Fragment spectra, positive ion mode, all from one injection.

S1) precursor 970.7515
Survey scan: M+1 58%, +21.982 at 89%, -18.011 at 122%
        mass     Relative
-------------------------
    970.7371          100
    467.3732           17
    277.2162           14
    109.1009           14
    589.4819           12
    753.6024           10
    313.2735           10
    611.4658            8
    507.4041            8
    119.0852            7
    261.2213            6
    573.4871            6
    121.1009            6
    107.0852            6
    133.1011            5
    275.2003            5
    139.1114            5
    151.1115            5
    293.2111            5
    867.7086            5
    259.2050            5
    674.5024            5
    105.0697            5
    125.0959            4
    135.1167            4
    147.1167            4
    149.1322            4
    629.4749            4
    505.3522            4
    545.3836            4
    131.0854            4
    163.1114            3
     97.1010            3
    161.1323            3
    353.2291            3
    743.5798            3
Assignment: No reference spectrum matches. Formula: undetermined. By mass alone: 163.1114 C11H15O+, 161.1323 C12H17+, 151.1115 C10H15O+, 149.1322 C11H17+, 147.1167 C11H15+, 139.1114 C9H15O+, 131.0854 C10H11+, 125.0959 C8H13O+, 119.0852 C9H11+, 109.1009 C8H13+, 107.0852 C8H11+, 105.0697 C8H9+, 97.1010 C7H13+. Observed at 6.1 min. Energy setting: 35.

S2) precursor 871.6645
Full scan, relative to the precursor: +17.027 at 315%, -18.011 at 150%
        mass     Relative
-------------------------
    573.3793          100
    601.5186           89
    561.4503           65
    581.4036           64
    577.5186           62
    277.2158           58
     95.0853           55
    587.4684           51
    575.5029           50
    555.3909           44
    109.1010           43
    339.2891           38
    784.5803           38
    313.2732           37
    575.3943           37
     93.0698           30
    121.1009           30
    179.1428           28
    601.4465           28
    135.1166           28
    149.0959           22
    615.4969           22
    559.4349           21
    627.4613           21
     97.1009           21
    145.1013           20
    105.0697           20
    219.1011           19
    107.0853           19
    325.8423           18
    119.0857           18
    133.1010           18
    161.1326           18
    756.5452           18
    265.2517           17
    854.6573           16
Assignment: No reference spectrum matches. Formula: undetermined. By mass alone: 161.1326 C12H17+, 149.0959 C10H13O+, 145.1013 C11H13+, 119.0857 C9H11+, 109.1010 C8H13+, 107.0853 C8H11+, 105.0697 C8H9+, 97.1009 C7H13+, 95.0853 C7H11+, 93.0698 C7H9+. Observed at 7.7 min. Energy setting: 35.

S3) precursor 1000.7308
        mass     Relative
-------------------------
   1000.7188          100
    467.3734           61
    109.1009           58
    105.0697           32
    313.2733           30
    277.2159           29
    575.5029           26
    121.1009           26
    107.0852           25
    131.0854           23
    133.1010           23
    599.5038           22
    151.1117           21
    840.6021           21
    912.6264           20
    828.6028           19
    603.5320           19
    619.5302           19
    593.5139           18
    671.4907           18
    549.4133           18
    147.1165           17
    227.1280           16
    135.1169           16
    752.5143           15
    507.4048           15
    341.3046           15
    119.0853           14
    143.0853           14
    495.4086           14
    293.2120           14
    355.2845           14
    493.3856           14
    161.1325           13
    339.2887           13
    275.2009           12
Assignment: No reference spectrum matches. Formula: undetermined. By mass alone: 161.1325 C12H17+, 151.1117 C10H15O+, 147.1165 C11H15+, 143.0853 C11H11+, 131.0854 C10H11+, 119.0853 C9H11+, 109.1009 C8H13+, 107.0852 C8H11+, 105.0697 C8H9+. The spectrum may be mixed. Observed at 7.1 min. Energy setting: 35.

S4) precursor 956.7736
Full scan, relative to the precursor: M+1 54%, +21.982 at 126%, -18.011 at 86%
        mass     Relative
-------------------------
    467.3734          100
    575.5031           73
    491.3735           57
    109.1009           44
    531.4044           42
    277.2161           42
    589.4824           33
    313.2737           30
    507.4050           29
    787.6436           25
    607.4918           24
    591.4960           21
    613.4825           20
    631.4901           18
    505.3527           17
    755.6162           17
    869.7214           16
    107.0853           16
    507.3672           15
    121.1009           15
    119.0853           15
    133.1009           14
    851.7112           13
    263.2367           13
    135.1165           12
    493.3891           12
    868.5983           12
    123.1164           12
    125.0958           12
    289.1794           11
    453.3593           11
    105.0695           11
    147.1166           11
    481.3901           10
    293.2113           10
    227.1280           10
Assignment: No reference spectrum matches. Formula: undetermined. By mass alone: 147.1166 C11H15+, 125.0958 C8H13O+, 123.1164 C9H15+, 119.0853 C9H11+, 109.1009 C8H13+, 107.0853 C8H11+, 105.0695 C8H9+. Observed at 6.6 min. Energy setting: 35.

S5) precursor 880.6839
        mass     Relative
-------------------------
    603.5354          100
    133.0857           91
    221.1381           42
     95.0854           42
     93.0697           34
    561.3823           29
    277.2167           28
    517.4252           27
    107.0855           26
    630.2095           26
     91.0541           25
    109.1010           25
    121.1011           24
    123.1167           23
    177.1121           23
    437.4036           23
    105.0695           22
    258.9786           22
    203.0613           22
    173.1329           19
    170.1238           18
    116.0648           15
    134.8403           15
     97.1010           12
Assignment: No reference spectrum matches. Formula: undetermined. By mass alone: 173.1329 C13H17+, 123.1167 C9H15+, 109.1010 C8H13+, 107.0855 C8H11+, 105.0695 C8H9+, 97.1010 C7H13+, 95.0854 C7H11+, 93.0697 C7H9+, 91.0541 C7H7+. Commonly read as 91.0541 (benzyl or tropylium), though other structures fit. The spectrum may be mixed. Observed at 6.4 min. Energy setting: 35.

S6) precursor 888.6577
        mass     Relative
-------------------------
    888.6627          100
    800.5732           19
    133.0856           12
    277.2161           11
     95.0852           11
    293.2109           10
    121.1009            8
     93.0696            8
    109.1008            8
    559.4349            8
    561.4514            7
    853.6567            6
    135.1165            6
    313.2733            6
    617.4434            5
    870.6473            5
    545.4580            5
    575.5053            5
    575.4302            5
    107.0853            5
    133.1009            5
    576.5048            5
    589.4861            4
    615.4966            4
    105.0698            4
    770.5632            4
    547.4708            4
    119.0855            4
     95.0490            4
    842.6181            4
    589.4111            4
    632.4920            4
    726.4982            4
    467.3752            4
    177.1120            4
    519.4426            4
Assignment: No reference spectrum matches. Formula: undetermined. By mass alone: 119.0855 C9H11+, 109.1008 C8H13+, 107.0853 C8H11+, 105.0698 C8H9+, 95.0852 C7H11+, 95.0490 C6H7O+, 93.0696 C7H9+. The spectrum may be mixed. Observed at 7.2 min. Energy setting: 35.

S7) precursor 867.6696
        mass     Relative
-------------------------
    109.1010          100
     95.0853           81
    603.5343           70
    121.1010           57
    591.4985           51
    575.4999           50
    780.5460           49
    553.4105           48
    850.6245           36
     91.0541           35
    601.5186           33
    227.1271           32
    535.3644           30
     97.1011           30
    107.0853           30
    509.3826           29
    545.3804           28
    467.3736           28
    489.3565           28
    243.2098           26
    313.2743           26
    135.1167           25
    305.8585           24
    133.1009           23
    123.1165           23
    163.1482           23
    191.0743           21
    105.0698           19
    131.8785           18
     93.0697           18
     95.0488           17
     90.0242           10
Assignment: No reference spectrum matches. Formula: undetermined. By mass alone: 163.1482 C12H19+, 123.1165 C9H15+, 109.1010 C8H13+, 107.0853 C8H11+, 105.0698 C8H9+, 97.1011 C7H13+, 95.0853 C7H11+, 95.0488 C6H7O+, 93.0697 C7H9+, 91.0541 C7H7+. Commonly read as 91.0541 (benzyl or tropylium), though other structures fit. The spectrum may be mixed. Observed at 6.5 min. Energy setting: 35.

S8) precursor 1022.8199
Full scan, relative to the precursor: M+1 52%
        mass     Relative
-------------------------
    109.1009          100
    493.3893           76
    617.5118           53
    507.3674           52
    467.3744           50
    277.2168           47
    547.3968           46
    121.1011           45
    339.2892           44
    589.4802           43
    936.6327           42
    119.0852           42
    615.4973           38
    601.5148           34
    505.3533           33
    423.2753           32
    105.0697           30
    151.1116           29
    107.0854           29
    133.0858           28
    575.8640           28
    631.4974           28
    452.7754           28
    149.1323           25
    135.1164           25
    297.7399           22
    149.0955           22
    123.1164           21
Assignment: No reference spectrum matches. Formula: undetermined. By mass alone: 151.1116 C10H15O+, 149.1323 C11H17+, 123.1164 C9H15+, 119.0852 C9H11+, 109.1009 C8H13+, 107.0854 C8H11+, 105.0697 C8H9+. Observed at 6.8 min. Energy setting: 35.

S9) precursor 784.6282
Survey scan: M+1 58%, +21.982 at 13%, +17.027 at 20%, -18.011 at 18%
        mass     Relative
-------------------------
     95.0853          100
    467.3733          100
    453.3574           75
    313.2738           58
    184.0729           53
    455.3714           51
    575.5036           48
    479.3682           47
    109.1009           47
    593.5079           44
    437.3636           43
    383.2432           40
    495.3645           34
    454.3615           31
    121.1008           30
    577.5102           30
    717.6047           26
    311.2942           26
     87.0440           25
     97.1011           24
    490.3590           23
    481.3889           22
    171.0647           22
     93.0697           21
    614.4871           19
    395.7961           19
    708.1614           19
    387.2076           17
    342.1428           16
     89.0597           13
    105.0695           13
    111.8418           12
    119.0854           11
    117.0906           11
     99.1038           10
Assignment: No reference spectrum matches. Formula: undetermined. By mass alone: 119.0854 C9H11+, 117.0906 C6H13O2+, 109.1009 C8H13+, 105.0695 C8H9+, 97.1011 C7H13+, 95.0853 C7H11+, 93.0697 C7H9+, 89.0597 C4H9O2+, 87.0440 C4H7O2+. Observed at 6.5 min. Energy setting: 35.

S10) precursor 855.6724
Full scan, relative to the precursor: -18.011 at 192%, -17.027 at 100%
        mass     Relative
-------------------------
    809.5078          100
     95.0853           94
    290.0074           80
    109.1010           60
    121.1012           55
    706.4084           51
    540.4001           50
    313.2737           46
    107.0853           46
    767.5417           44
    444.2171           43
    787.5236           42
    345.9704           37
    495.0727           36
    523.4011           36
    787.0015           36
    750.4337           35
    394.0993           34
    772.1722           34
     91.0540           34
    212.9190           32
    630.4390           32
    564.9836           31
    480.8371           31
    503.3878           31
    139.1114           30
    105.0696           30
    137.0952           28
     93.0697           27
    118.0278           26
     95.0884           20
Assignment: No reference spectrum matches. Formula: undetermined. By mass alone: 139.1114 C9H15O+, 109.1010 C8H13+, 107.0853 C8H11+, 105.0696 C8H9+, 95.0853 C7H11+, 93.0697 C7H9+, 91.0540 C7H7+. Commonly read as 91.0540 (benzyl or tropylium), though other structures fit. Observed at 6.5 min. Energy setting: 35.

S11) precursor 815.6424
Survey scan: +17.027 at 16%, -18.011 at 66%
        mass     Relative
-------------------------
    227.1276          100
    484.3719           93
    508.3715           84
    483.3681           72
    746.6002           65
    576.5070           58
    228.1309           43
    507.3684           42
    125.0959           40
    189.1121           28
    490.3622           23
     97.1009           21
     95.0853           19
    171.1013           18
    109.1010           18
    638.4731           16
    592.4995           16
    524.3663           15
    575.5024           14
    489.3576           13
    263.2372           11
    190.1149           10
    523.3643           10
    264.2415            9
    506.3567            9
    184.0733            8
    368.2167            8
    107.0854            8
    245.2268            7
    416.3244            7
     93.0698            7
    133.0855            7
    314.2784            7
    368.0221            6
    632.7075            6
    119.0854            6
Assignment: Tentative composition C46H88NO10+. What was isolated is the M+1 isotope of that ion. Observed at 6.4 min. Energy setting: 35.

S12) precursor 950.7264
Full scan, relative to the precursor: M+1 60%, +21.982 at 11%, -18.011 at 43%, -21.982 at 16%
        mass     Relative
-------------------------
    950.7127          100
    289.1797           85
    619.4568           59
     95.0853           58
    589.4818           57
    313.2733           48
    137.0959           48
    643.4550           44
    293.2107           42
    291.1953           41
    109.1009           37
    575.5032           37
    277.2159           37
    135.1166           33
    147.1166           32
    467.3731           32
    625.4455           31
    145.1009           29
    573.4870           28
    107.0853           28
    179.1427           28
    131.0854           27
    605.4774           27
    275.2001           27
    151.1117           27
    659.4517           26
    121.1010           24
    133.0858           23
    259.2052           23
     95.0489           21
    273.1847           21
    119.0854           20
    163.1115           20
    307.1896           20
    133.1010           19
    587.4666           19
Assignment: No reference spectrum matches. Formula: undetermined. By mass alone: 163.1115 C11H15O+, 151.1117 C10H15O+, 147.1166 C11H15+, 145.1009 C11H13+, 137.0959 C9H13O+, 131.0854 C10H11+, 119.0854 C9H11+, 109.1009 C8H13+, 107.0853 C8H11+, 95.0853 C7H11+, 95.0489 C6H7O+. Observed at 6.2 min. Energy setting: 35.

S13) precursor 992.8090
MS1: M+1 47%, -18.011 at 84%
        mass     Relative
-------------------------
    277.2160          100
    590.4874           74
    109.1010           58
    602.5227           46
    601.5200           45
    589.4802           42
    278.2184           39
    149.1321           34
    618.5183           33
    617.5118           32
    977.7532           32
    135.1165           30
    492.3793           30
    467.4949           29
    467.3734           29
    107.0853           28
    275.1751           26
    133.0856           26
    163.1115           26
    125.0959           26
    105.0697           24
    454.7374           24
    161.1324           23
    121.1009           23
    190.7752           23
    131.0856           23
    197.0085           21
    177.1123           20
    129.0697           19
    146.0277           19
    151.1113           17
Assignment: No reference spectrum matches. Formula: undetermined. By mass alone: 163.1115 C11H15O+, 161.1324 C12H17+, 151.1113 C10H15O+, 149.1321 C11H17+, 131.0856 C10H11+, 129.0697 C10H9+, 125.0959 C8H13O+, 109.1010 C8H13+, 107.0853 C8H11+, 105.0697 C8H9+. Observed at 7.5 min. Energy setting: 35.

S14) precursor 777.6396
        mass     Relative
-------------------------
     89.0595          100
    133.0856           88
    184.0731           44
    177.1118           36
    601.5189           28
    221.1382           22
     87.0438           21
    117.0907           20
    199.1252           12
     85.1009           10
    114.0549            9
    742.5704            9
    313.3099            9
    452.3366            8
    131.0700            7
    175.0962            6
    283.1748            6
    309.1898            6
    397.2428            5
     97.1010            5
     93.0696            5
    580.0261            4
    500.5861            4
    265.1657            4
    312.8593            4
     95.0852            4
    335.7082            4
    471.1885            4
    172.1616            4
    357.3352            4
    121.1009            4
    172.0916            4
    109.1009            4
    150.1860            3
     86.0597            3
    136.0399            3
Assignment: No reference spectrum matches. Formula: undetermined. By mass alone: 131.0700 C6H11O3+, 117.0907 C6H13O2+, 114.0549 C5H8NO2+, 89.0595 C4H9O2+, 87.0438 C4H7O2+, 85.1009 C6H13+. Commonly read as 89.0595 (polyethylene glycol unit), though other structures fit. Observed at 7.8 min. Energy setting: 35.

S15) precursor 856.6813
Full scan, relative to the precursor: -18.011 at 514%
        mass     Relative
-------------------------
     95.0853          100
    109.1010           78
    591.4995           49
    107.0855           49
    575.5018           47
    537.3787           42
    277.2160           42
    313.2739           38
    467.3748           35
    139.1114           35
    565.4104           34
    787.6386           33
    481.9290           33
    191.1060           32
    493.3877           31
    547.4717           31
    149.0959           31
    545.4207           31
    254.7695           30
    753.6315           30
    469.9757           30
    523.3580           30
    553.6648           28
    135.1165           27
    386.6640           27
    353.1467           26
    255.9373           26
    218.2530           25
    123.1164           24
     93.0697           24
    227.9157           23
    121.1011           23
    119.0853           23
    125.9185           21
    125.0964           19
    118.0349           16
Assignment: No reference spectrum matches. Formula: undetermined. By mass alone: 149.0959 C10H13O+, 139.1114 C9H15O+, 125.0964 C8H13O+, 123.1164 C9H15+, 119.0853 C9H11+, 109.1010 C8H13+, 107.0855 C8H11+, 95.0853 C7H11+, 93.0697 C7H9+. Observed at 6.6 min. Energy setting: 35.

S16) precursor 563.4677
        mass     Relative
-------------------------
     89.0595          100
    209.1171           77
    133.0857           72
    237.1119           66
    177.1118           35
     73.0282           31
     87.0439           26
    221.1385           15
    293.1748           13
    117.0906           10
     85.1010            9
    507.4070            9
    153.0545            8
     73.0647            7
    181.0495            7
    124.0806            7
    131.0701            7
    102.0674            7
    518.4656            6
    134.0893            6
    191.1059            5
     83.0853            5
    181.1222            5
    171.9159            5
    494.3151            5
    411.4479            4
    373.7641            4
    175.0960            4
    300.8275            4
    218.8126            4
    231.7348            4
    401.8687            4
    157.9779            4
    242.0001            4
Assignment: C35H63O5+; most likely C35H62O5 as [M+H]+. No structure assigned. This scan alone may not settle the call. Confidence 0.90. The spectrum may be mixed. Observed at 7.6 min. Energy setting: 35.
Peaks: 73.0282 C3H5O2+; 73.0647 C4H9O+; 83.0853 C6H11+; 85.1010 C6H13+; 87.0439 C4H7O2+; 117.0906 C6H13O2+; 131.0701 C6H11O3+; 153.0545 C8H9O3+; 175.0960 C8H15O4+; 181.0495 C9H9O4+; 181.1222 C11H17O2+; 191.1059 C12H15O2+; 209.1171 C12H17O3+; 237.1119 C13H17O4+; 293.1748 C17H25O4+

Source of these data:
Species: Homo sapiens
MS platform: Obitrap ID-X Tribrid
Sample metadata: clinical group: deceased body donor; material: tibial bone; time: 872 days post-mortem; decomposition stage: Skeletonised; method: reversed-phase C18, positive ESI, lipidomics
Title: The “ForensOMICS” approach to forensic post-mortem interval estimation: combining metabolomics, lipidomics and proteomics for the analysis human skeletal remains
